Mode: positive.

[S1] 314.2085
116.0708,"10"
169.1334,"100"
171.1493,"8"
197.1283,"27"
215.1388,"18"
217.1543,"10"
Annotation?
Small ions: 171.1493 C9H19N2O+, 169.1334 C9H17N2O+, 116.0708 C5H10NO2+. It comes off at 0.6 min.

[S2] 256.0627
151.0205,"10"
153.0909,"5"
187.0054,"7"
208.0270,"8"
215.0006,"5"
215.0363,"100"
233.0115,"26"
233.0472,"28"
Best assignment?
Likely iron adduct ion: FeC10H18NO3+. (p = 0.79). It comes off at 0.6 min.

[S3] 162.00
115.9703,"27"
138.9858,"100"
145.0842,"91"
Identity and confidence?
Reads as inorganic or metal-containing ion. This scan alone may not settle the call. (p = 0.78). It comes off at 0.7 min.

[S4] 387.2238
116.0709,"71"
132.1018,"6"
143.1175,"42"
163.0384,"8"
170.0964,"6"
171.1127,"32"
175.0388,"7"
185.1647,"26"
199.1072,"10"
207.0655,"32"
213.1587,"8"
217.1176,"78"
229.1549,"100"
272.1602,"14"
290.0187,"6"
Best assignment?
Small ions: 171.1127 C8H15N2O2+, 170.0964 C12H12N+, 143.1175 C7H15N2O+, 132.1018 C6H14NO2+, 116.0709 C5H10NO2+. It comes off at 0.7 min.

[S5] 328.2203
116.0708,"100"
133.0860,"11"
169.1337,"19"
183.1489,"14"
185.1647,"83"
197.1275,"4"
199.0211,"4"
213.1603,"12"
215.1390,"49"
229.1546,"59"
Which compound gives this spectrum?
Small ions: 133.0860 C6H13O3+, 116.0708 C5H10NO2+. It comes off at 0.8 min.

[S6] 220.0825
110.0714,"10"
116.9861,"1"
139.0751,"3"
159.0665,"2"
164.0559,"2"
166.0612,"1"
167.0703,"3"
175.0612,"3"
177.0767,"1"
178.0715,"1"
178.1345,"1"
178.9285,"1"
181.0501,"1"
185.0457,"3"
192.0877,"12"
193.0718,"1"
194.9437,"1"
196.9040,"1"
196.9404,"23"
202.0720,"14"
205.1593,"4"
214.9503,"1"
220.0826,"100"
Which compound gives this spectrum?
Small ions: 159.0665 C8H7N4+, 110.0714 C5H8N3+. Commonly read as 110.0714 (histidine immonium), though other structures fit. It comes off at 0.8 min.

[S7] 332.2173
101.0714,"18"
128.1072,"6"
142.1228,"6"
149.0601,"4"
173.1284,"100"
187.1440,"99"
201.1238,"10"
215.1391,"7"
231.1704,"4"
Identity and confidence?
Small ions: 173.1284 C8H17N2O2+, 142.1228 C8H16NO+, 128.1072 C7H14NO+, 101.0714 C4H9N2O+. It comes off at 0.8 min.

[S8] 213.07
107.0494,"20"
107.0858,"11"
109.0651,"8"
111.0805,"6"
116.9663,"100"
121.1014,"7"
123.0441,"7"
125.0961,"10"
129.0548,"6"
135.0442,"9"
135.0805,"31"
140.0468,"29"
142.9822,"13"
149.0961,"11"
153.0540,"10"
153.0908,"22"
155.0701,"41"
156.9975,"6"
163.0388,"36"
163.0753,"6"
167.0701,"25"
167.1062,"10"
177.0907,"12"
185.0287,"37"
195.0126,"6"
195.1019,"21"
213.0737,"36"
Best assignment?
Small ions: 135.0805 C9H11O+, 125.0961 C8H13O+, 123.0441 C7H7O2+, 111.0805 C7H11O+, 109.0651 C7H9O+, 107.0858 C8H11+, 107.0494 C7H7O+. It comes off at 0.9 min.

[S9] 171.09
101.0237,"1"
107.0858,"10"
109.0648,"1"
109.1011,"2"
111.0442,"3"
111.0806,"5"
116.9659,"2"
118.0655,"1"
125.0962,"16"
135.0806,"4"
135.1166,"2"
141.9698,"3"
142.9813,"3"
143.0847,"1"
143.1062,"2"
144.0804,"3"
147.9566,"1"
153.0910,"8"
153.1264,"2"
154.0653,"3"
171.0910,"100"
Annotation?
Small ions: 144.0804 C10H10N+, 125.0962 C8H13O+, 111.0806 C7H11O+, 111.0442 C6H7O2+, 109.0648 C7H9O+, 107.0858 C8H11+. It comes off at 1.5 min.

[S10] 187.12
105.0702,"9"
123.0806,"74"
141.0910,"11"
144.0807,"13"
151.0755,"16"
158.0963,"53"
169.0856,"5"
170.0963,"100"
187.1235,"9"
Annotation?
Small ions: 141.0910 C8H13O2+, 105.0702 C8H9+. It comes off at 1.6 min.

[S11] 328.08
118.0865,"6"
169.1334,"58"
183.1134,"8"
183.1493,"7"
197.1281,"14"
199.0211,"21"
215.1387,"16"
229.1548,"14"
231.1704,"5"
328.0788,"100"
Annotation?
Small ions: 118.0865 C5H12NO2+. It comes off at 1.7 min.

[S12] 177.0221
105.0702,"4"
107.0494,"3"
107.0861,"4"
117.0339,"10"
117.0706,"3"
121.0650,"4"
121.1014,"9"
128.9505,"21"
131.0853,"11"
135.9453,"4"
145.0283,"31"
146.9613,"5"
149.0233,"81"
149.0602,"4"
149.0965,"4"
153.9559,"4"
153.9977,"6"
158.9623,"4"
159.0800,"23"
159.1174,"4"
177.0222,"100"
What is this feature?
No confident match or formula. It comes off at 1.7 min.

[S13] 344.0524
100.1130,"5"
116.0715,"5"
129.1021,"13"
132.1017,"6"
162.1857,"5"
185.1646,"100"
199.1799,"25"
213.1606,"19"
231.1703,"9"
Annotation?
Small ions: 132.1017 C6H14NO2+, 129.1021 C6H13N2O+. It comes off at 1.9 min.

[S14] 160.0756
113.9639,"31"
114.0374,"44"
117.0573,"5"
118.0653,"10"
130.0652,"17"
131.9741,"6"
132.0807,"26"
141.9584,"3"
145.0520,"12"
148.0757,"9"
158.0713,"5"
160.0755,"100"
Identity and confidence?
Small ions: 132.0807 C9H10N+, 130.0652 C9H8N+, 118.0653 C8H8N+. Commonly read as 130.0652 (indole methylene), though other structures fit. It comes off at 2.2 min.

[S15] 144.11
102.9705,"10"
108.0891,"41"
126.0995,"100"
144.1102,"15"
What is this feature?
Best ion formula, uncertain: C8H15O2+. The selected precursor is its M+1 isotope peak. It comes off at 2.2 min.

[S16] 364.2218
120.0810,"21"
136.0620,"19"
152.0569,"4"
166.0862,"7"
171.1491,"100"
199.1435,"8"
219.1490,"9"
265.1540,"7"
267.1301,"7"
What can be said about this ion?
Small ions: 171.1491 C9H19N2O+, 136.0620 C5H6N5+, 120.0810 C8H10N+. Commonly read as 136.0620 (protonated adenine), 120.0810 (phenylalanine immonium), though other structures fit. It comes off at 2.3 min.

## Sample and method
Organisms in the study include: Homo sapiens, Felis catus
Acquired on: qExactive
Extract: 70% methanol swab extract
Method: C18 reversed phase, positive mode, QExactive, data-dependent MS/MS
Data set: Fermentation Festival Samples GNPS
